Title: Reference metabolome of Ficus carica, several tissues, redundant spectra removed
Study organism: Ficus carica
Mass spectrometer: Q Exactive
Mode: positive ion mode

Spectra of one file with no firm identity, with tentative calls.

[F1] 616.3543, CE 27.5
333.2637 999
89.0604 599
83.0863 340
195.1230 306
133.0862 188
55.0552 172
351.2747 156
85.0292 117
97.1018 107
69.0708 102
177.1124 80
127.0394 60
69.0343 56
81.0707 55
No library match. No formula scored well. Small ions: 133.0862 C6H13O3+, 127.0394 C6H7O3+, 97.1018 C7H13+, 89.0604 C4H9O2+. Possible markers: 133.0862 (polyethylene glycol unit), 89.0604 (polyethylene glycol unit).

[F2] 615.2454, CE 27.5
615.2457 999 precursor
537.2142 678 C31H29N4O5+ (loss of C2H6O3)
536.2061 619
571.2187 358 C31H31N4O7+ (loss of C2H4O)
539.1938 247 C30H27N4O6+ (loss of C3H8O2)
490.2014 197 C32H28NO4+ (loss of CH7N3O4)
478.1996 168
452.2213 154
393.2089 115 C26H25N4+
579.2249 115 C33H31N4O6+ (loss of 2 H2O)
434.2109 109
551.2292 84 C32H31N4O5+ (loss of CH2O2 + H2O)
379.1922 74
535.2361 67 C32H31N4O4+ (loss of CH4O4)
Best ion formula, uncertain: C33H35N4O8+. Confidence 0.57.

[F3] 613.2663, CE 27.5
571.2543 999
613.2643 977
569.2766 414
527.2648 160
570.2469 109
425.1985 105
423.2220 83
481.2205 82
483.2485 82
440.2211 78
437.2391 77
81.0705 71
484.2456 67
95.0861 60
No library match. Formula candidates: C34H37N4O7+ (96% of fragment height). Losses from the precursor: CO2 to 569.2766. Small ions: 95.0861 C7H11+, 81.0705 C6H9+.

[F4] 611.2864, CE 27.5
611.2864 999 precursor
551.2654 194 C33H35N4O4+ (loss of C2H4O2)
464.2206 90
465.2300 53 C29H29N4O2+ (loss of C6H10O4)
449.1920 51
433.2025 50
303.0491 44 C13H9N3O6+•
437.2328 42 C27H33O5+ (loss of C8H6N4O)
447.2178 41
435.1812 37
463.2160 31 C31H29NO3+•
450.2070 29 C30H28NO3+ (loss of C5H11N3O3)
521.2553 28 C32H33N4O3+ (loss of C3H6O3)
421.2022 26
C35H39N4O6+; most likely C35H38N4O6 as [M+H]+. No structure assigned. Likely class: Tetrapyrroles and derivatives. Confidence 0.74.

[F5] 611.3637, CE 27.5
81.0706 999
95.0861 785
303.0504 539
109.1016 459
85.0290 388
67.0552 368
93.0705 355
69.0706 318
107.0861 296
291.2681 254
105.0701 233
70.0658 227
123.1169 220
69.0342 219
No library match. No formula scored well. Small ions: 123.1169 C9H15+, 109.1016 C8H13+, 107.0861 C8H11+, 105.0701 C8H9+, 95.0861 C7H11+, 93.0705 C7H9+, 85.0290 C4H5O2+.

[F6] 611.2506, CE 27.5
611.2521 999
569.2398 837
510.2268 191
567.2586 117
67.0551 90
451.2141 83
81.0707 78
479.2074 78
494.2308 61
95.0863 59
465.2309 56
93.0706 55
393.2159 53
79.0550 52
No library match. No formula scored well. Losses from the precursor: C2H2O to 569.2398. Small ions: 93.0706 C7H9+.

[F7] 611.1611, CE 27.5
299.0551 999 C16H11O6+
329.0657 808 C17H13O7+
353.0656 383 C19H13O7+
431.0982 242 C21H19O10+ (loss of C6H12O6)
325.0706 218 C18H13O6+
413.0869 217 C21H17O9+ (loss of C6H14O7)
395.0761 202
339.0862 177 C19H15O6+
383.0761 168 C20H15O8+
491.1188 154 C23H23O12+ (loss of C4H8O4)
545.1292 135 C26H25O13+ (loss of CH6O3)
593.1502 118 C27H29O15+ (loss of H2O)
165.0185 117 C8H5O4+
311.0547 116 C17H11O6+
Ion formula C27H31O16+; adduct and structure open. Confidence 1.00.

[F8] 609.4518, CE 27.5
219.1746 999 C15H23O+
91.0549 752 C7H7+
275.2008 740 C18H27O2+
93.0705 725 C7H9+
81.0706 690 C6H9+
105.0704 679 C8H9+
67.0551 659 C5H7+
79.0550 654 C6H7+
609.4514 647 precursor
95.0862 446 C7H11+
119.0859 420 C9H11+
133.1014 375 C10H13+
131.0858 331 C10H11+
69.0707 297 C5H9+
Best ion formula, uncertain: C39H61O5+.

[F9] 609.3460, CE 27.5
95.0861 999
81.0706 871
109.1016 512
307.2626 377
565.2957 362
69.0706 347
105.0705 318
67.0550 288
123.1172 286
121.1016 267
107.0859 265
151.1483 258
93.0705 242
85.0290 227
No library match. No formula scored well. Small ions: 151.1483 C11H19+, 123.1172 C9H15+, 121.1016 C9H13+, 109.1016 C8H13+, 107.0859 C8H11+, 105.0705 C8H9+, 95.0861 C7H11+, 93.0705 C7H9+, 85.0290 C4H5O2+, 81.0706 C6H9+.

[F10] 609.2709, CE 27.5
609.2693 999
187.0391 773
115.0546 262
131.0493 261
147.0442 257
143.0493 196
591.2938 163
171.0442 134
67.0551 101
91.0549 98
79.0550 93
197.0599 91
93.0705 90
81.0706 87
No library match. Formula candidates: C34H41O10+ (82% of fragment height); C29H46NaO10S+ (82% of fragment height). Small ions: 115.0546 C9H7+, 93.0705 C7H9+, 91.0549 C7H7+.

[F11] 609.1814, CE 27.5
343.0814 999 C18H15O7+
313.0706 931 C17H13O6+
463.1234 491 C22H23O11+ (loss of C6H10O4)
445.1133 465 C22H21O10+ (loss of C6H12O5)
367.0814 450 C20H15O7+
85.0291 391 C4H5O2+
71.0500 357 C4H7O+
397.0920 314 C21H17O8+
427.1028 253 C22H19O9+ (loss of C6H14O6)
409.0919 188
328.0583 177 C17H12O7+•
339.0862 166 C19H15O6+
298.0475 154 C16H10O6+•
353.1021 151 C20H17O6+
[M+H]+ of C28H32O15; a weak lead is COc1cc(-c2cc(=O)c3c(O)c(C4OC(CO)C(O)C(O)C4OC4OC(C)C(O)C(O)C4O)c(O)cc3o2)ccc1O or something close to it. Confidence 0.53.
Chance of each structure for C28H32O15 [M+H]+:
- COc1cc(-c2cc(=O)c3c(O)c(C4OC(CO)C(O)C(O)C4OC4OC(C)C(O)C(O)C4O)c(O)cc3o2)ccc1O 8%
- COc1ccc(-c2cc(=O)c3c(O)c(C4OC(CO)C(O)C(O)C4OC4OC(C)C(O)C(O)C4O)c(O)cc3o2)cc1O (in silico) 5%
- COc1cc2oc(-c3ccc(O)c(O)c3)cc(=O)c2c(O)c1C1OC(CO)C(O)C(O)C1OC1OC(C)C(O)C(O)C1O 3%
- something else 84%

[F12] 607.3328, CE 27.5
81.0706 999 C6H9+
95.0861 739 C7H11+
305.2477 586 C20H33O2+
123.1171 561 C9H15+
149.1329 449 C11H17+
107.0861 386 C8H11+
93.0706 383 C7H9+
69.0708 355 C5H9+
323.2575 342
109.1017 316 C8H13+
67.0551 278 C5H7+
121.1016 274 C9H13+
137.1330 217 C10H17+
97.1016 200 C7H13+
Best ion formula, uncertain: C29H51O13+. Confidence 0.59.

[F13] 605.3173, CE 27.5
97.1018 999 C7H13+
81.0706 984 C6H9+
95.0861 732 C7H11+
321.2426 655 C20H33O3+
93.0705 605 C7H9+
109.1016 585 C8H13+
55.0551 548 C4H7+
125.0965 480 C8H13O+
303.2321 479 C20H31O2+
107.0861 459 C8H11+
123.1171 420 C9H15+
69.0707 385 C5H9+
119.0859 361 C9H11+
121.1015 360 C9H13+
Best ion formula, uncertain: C29H49O13+. Confidence 0.63.

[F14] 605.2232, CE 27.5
203.0341 999 C11H7O4+
147.0442 102 C9H7O2+
81.0706 61 C6H9+
69.0708 56 C5H9+
159.0444 49 C10H7O2+
131.0492 39
91.0547 25
79.0548 21
Best ion formula, uncertain: C30H37O13+. Confidence 0.81.

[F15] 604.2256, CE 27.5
136.0758 999 C8H10NO+
249.0873 574 C12H13N2O4+
223.1078 348 C11H15N2O3+
60.0453 337 C2H6NO+
134.0603 185 C8H8NO+
107.0496 174 C7H7O+
115.0505 155 C4H7N2O2+
91.0548 138 C7H7+
336.1189 134 C15H18N3O6+
119.0495 132 C8H7O+
269.1134 115 C12H17N2O5+
204.0658 100 C11H10NO3+
87.0559 91 C3H7N2O+
176.0708 84 C10H10NO2+
Best ion formula, uncertain: C27H34N5O11+. Confidence 0.59.
Chance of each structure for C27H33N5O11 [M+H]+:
- NC(Cc1ccc(O)cc1)C(=O)NC(CC(=O)O)C(=O)NCC(=O)NC(CO)C(=O)NC(Cc1ccc(O)cc1)C(=O)O (in silico) 5%
- NC(Cc1ccc(O)cc1)C(=O)NC(CC(=O)O)C(=O)NCC(=O)NC(Cc1ccc(O)cc1)C(=O)NC(CO)C(=O)O (in silico) 4%
- NC(CC(=O)O)C(=O)NC(CO)C(=O)NC(Cc1ccc(O)cc1)C(=O)NC(Cc1ccc(O)cc1)C(=O)NCC(=O)O (in silico) 3%
- something else 88%

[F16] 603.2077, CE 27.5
203.0341 999 C11H7O4+
299.0554 689 C16H11O6+
215.0342 438 C12H7O4+
147.0438 223 C9H7O2+
355.1535 201 C21H23O5+
93.0705 164 C7H9+
355.1169 162
107.0863 131 C8H11+
105.0705 127 C8H9+
81.0707 125 C6H9+
91.0548 121 C7H7+
135.1174 103 C10H15+
67.0551 99 C5H7+
131.0495 97 C9H7O+
Best ion formula, uncertain: C30H35O13+. Confidence 0.81.

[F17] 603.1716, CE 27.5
355.1177 999 C20H19O6+
299.0551 739 C16H11O6+
337.1071 281 C20H17O5+
295.0603 169 C17H11O5+
165.0185 111 C8H5O4+
283.0602 94 C16H11O5+
229.0498 69 C13H9O4+
227.0343 58 C13H7O4+
267.0654 58 C16H11O4+
55.0188 47 C3H3O+
161.0235 46 C9H5O3+
281.0444 31
201.0549 27
85.0291 26
C29H31O14+; most likely C29H30O14 as [M+H]+. No structure assigned. Confidence 0.77.

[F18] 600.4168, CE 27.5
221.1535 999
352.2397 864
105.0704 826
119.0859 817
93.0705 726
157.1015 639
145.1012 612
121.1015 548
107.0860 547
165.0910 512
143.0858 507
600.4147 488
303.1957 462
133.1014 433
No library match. No formula scored well. Small ions: 157.1015 C12H13+, 145.1012 C11H13+, 143.0858 C11H11+, 133.1014 C10H13+, 121.1015 C9H13+, 119.0859 C9H11+, 107.0860 C8H11+, 105.0704 C8H9+, 93.0705 C7H9+.

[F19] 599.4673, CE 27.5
599.4655 999 precursor
81.0706 723 C6H9+
67.0551 623 C5H7+
95.0861 587 C7H11+
93.0705 439 C7H9+
79.0550 355 C6H7+
105.0704 293 C8H9+
109.1016 286 C8H13+
119.0859 284 C9H11+
107.0860 267 C8H11+
91.0548 255 C7H7+
121.1016 236 C9H13+
55.0551 206 C4H7+
133.1013 204 C10H13+
Best ion formula, uncertain: C38H63O5+.

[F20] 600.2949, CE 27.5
179.0486 999
76.0223 794 C2H6NS+
162.0222 420 C5H8NO3S+
275.2008 327 C18H27O2+
308.0911 273 C10H18N3O6S+
116.0168 243 C4H6NOS+
293.2113 193 C18H29O3+
58.9959 182 C2H3S+
233.0592 138
84.0451 134 C4H6NO+
81.0706 124 C6H9+
144.0115 123 C5H6NO2S+
105.0703 103 C8H9+
368.2252 94 C20H34NO3S+
Best ion formula, uncertain: C28H46N3O9S+. Confidence 0.86.

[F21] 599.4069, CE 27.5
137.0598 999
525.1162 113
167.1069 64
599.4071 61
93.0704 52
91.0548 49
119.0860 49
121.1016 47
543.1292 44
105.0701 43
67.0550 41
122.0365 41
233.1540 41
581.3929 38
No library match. Formula candidates: C33H60O7P+ (78% of fragment height); C35H55N2O6+ (78% of fragment height). Top candidate: [M+H]+ of C33H59O7P. Assuming C33H60O7P+: fragments: 233.1540 C15H21O2+, 167.1069 C10H15O2+, 137.0598 C8H9O2+, 121.1016 C9H13+, 119.0860 C9H11+, 105.0701 C8H9+, 93.0704 C7H9+, 91.0548 C7H7+, 67.0550 C5H7+.

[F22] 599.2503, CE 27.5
599.2507 999 precursor
527.2662 262 C31H35N4O4+ (loss of C2O3)
555.2608 191 C32H35N4O5+ (loss of CO2)
537.2499 172 C32H33N4O4+ (loss of CH2O3)
509.2563 106 C31H33N4O3+ (loss of C2H2O4)
538.2264 81
581.2409 64 C33H33N4O6+ (loss of H2O)
439.2122 56 C26H31O6+ (loss of C7H4N4O)
475.2073 55
421.1990 52 C21H29N2O7+ (loss of C12H6N2)
121.1018 42 C9H13+
407.2303 41
491.2430 40
167.1067 39 C10H15O2+
Best ion formula, uncertain: C33H35N4O7+. The call may need more than this one scan. Confidence 0.61.

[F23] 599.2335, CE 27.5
133.0650 999 C9H9O+
191.1431 285 C13H19O+
189.1276 269 C13H17O+
207.1379 168 C13H19O2+
79.0550 121 C6H7+
127.0392 120 C6H7O3+
69.0343 106 C4H5O+
109.0289 92 C6H5O2+
105.0703 89 C8H9+
107.0860 64 C8H11+
85.0291 60 C4H5O2+
81.0342 54 C5H5O+
97.0290 51 C5H5O2+
103.0548 51 C8H7+
C28H39O14+; most likely C28H38O14 as [M+H]+. No structure assigned. Confidence 0.79.
Chance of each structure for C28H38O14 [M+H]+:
- CC(=O)OC1CC(OC(C)=O)C2(C)C(OC(C)=O)C3OC3C(CO)=CC3OC(=O)C(C)C3(O)C(OC(C)=O)C2C1(C)O 21%
- CC(=O)OC1C(C)=CC2OC(=O)C(C)(O)C2(O)C(OC(C)=O)C2C(C)(O)C(O)C=CC2(C)C(OC(C)=O)C1OC(C)=O 4%
- something else 75%

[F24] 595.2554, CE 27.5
595.2552 999 precursor
535.2345 83 C32H31N4O4+ (loss of C2H4O2)
465.1899 59 C25H27N3O6+•
449.1963 39 C27H29O6+ (loss of C7H6N4)
507.2442 31
567.2607 31 C33H35N4O5+ (loss of CO)
435.1811 24
448.1864 23 C25H26N3O5+ (loss of C9H9NO)
405.1655 22 C32H21+ (loss of C2H14N4O6)
407.1823 22
419.1858 21 C26H27O5+ (loss of C8H8N4O)
462.2048 20
379.1947 19 C27H25NO+•
393.2115 19
Best ion formula, uncertain: C34H35N4O6+. Confidence 0.59.
Chance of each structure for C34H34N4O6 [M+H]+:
- COC(=O)CCC1=C(C)C2=NC1=CC1=NC(=CC3=NC(=Cc4[nH]c(c(=CO)c4C)=C2)C(C=O)=C3C)C(C)=C1CCC(=O)OC 14%
- something else 86%

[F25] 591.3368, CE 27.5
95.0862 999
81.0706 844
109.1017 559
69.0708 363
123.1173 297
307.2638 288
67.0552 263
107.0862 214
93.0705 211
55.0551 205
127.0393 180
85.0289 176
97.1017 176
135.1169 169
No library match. No formula scored well. Small ions: 135.1169 C10H15+, 127.0393 C6H7O3+, 123.1173 C9H15+, 109.1017 C8H13+, 107.0862 C8H11+, 97.1017 C7H13+, 95.0862 C7H11+, 93.0705 C7H9+, 85.0289 C4H5O2+.

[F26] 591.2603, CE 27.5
591.2600 999 precursor
487.2495 226
531.2391 136 C33H31N4O3+ (loss of C2H4O2)
444.2343 71 C32H30NO+ (loss of C3H5N3O4)
429.2092 67
473.2350 53 C31H29N4O+ (loss of C4H6O4)
532.2468 52 C33H32N4O3+•
415.1916 43
430.2169 41 C31H28NO+ (loss of C4H7N3O4)
445.2426 36
472.2263 32
474.2435 27 C33H32NO2+ (loss of C2H3N3O3)
459.2139 26
443.2294 25
Best ion formula, uncertain: C35H35N4O5+. Confidence 0.56.
Chance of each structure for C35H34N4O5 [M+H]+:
- C=CC1=C(C)C2=NC1=CC1=NC(=Cc3[nH]c(c(=C(O)CC(=O)OC)c3C)=CC3=NC(=C2)C(C)=C3CCC(=O)O)C(C=C)=C1C 7%
- C=Cc1c(C)c2cc3nc(c4c5nc(cc6[nH]c(cc1[nH]2)c(C)c6CC)C(C)=C5C(=O)OC(=O)C4)C1(CC1CC(=O)O)C3C 5%
- something else 88%

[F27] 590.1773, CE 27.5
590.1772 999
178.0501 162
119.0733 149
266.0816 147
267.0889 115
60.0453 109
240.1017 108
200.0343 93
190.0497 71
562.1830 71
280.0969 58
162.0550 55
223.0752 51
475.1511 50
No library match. Formula candidates: C30H28N3O10+ (94% of fragment height). Top candidate: [M+H]+ of C30H27N3O10. Assuming C30H28N3O10+: peaks explained: 562.1830 C29H28N3O9+, 475.1511 C26H23N2O7+, 280.0969 C17H14NO3+, 266.0816 C16H12NO3+, 240.1017 C15H14NO2+, 223.0752 C15H11O2+, 200.0343 C11H6NO3+, 190.0497 C10H8NO3+, 178.0501 C9H8NO3+, 162.0550 C9H8NO2+, 60.0453 C2H6NO+. Losses from the precursor: CO to 562.1830.

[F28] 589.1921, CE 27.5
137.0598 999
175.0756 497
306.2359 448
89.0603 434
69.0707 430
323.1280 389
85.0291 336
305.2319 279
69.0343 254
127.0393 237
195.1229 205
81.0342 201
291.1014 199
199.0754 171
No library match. No formula scored well. Small ions: 127.0393 C6H7O3+, 89.0603 C4H9O2+, 85.0291 C4H5O2+. Possible markers: 89.0603 (polyethylene glycol unit).

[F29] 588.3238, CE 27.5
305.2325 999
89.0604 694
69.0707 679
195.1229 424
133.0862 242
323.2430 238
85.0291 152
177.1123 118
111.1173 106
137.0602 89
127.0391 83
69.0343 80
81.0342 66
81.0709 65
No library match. No formula scored well. Small ions: 137.0602 C8H9O2+, 133.0862 C6H13O3+, 127.0391 C6H7O3+, 111.1173 C8H15+, 89.0604 C4H9O2+. Possible markers: 133.0862 (polyethylene glycol unit), 89.0604 (polyethylene glycol unit).
